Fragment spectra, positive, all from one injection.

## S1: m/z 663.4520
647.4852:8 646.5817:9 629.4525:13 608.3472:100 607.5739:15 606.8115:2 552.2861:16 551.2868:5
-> The ion is C42H64O4P+. A better scan would help confirm this. Much of the strong signal is not assigned to this ion. Eluted at 1943 s.

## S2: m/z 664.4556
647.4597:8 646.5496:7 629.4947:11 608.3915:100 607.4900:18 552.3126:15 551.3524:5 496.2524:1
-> Tentative composition C42H64O4P+. The selected precursor is its M+1 isotope peak. Eluted at 1957 s.

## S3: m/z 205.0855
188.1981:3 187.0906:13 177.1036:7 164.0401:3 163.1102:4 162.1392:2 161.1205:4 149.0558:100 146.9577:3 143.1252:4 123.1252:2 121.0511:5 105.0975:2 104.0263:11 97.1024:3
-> Tentative composition C12H13O3+. A better scan would help confirm this. Much of the strong signal is not assigned to this ion. Eluted at 1959 s.

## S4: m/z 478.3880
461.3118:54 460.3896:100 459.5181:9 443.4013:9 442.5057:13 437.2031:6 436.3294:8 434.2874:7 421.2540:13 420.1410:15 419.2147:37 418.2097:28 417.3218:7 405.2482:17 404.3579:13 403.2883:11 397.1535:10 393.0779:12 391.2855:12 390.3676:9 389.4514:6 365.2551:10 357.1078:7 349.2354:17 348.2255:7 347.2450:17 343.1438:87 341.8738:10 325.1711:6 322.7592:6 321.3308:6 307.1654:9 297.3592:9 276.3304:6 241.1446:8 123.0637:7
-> Tentative composition C29H52NO4+. Much of the strong signal is not assigned to this ion. Eluted at 1964 s.

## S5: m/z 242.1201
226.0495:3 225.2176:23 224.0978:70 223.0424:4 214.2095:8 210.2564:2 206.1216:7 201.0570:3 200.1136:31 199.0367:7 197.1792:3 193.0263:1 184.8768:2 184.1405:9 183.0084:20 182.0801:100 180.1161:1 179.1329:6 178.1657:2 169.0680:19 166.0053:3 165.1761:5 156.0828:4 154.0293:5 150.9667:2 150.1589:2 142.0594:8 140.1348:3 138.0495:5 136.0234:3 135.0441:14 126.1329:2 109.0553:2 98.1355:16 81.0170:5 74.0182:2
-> Tentative composition C12H20NO2S+. A better scan would help confirm this. Much of the strong signal is not assigned to this ion. Eluted at 1989 s.

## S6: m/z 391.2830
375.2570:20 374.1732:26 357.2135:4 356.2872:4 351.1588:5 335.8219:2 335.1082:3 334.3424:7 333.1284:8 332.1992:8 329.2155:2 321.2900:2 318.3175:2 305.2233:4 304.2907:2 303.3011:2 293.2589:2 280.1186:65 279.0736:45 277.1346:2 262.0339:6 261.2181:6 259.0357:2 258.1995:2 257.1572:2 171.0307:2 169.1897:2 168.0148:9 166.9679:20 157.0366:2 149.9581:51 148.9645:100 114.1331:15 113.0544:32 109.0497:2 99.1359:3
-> The ion is C24H39O4+. A better scan would help confirm this. Much of the strong signal is not assigned to this ion. Eluted at 1995 s.

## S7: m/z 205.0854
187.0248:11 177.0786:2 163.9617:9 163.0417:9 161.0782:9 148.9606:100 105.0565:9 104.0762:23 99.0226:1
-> The ion is C12H13O3+. A better scan would help confirm this. Much of the strong signal is not assigned to this ion. Eluted at 1998 s.

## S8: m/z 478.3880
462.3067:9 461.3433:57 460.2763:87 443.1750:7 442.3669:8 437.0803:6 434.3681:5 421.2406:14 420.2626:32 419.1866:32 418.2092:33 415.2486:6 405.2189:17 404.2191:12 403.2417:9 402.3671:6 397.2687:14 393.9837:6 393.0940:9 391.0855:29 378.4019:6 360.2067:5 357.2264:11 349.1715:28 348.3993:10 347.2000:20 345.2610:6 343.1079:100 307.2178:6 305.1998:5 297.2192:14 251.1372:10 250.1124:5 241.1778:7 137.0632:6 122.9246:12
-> Tentative composition C29H52NO4+. Much of the strong signal is not assigned to this ion. Eluted at 2003 s.

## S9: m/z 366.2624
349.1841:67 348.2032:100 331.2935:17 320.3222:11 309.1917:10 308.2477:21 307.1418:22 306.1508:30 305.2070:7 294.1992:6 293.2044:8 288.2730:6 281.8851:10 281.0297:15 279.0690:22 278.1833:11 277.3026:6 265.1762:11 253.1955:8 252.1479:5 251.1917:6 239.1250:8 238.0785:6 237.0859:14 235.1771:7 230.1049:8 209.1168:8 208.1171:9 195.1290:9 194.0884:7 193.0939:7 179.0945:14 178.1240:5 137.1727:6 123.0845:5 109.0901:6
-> Tentative composition C21H36NO4+. A better scan would help confirm this. Much of the strong signal is not assigned to this ion. Eluted at 2006 s.

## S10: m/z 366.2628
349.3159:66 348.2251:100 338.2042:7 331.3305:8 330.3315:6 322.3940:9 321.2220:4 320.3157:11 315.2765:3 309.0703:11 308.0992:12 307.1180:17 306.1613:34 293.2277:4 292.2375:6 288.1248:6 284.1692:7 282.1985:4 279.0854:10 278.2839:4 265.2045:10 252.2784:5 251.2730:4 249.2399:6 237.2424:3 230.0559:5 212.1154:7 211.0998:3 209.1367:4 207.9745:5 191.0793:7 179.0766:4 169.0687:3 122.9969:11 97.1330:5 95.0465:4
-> Tentative composition C21H36NO4+. A better scan would help confirm this. Much of the strong signal is not assigned to this ion. Eluted at 2032 s.

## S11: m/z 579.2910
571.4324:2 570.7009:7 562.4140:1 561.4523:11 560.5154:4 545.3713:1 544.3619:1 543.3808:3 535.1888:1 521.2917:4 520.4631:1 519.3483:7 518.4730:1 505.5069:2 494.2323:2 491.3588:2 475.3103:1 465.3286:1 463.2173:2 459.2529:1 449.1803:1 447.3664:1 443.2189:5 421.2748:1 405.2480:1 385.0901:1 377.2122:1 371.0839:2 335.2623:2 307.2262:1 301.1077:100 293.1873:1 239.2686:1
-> Tentative composition C32H44NaO8+. (p = 0.85). Eluted at 2036 s.
Fragment ions: 301.1077 C17H17O5+ | 443.2189 C27H32NaO4+

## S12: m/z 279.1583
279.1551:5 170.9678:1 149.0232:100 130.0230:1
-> C16H23O4+; most likely C16H22O4 as [M+H]+. No structure assigned. Likely class: Benzene and substituted derivatives. (p = 0.80). Eluted at 2038 s.
Structure candidates for C16H22O4 [M+H]+, most likely first: Dibutyl phthalate, CCCCOC(=O)c1ccccc1C(=O)OCCCC (0.27) | Diisobutyl phthalate, CC(C)COC(=O)c1ccccc1C(=O)OCC(C)C (0.06) | Octyl hydrogen phthalate, CCCCCCCCOC(=O)c1ccccc1C(=O)O (0.06) | something else (0.61)
Fragment ions: 149.0232 C8H5O3+

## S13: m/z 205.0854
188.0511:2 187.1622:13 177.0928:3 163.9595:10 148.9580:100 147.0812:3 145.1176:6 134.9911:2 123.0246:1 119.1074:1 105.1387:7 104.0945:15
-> Tentative composition C12H13O3+. A better scan would help confirm this. Much of the strong signal is not assigned to this ion. Eluted at 2038 s.

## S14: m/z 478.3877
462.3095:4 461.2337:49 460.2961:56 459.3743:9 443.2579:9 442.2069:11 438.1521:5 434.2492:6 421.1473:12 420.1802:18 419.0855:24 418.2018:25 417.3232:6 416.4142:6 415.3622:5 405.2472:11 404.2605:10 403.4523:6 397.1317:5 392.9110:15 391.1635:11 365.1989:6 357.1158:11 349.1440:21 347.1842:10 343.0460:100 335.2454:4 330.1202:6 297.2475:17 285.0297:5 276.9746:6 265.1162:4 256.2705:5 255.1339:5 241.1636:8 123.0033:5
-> Tentative composition C29H52NO4+. A better scan would help confirm this. Much of the strong signal is not assigned to this ion. Eluted at 2043 s.

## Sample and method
Sample origin: Homo sapiens
Instrument: LTQ Velos ETD
Method: LC-MS/MS lipidomics positive mode
Clinical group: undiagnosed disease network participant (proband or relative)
Material: blood plasma
Study: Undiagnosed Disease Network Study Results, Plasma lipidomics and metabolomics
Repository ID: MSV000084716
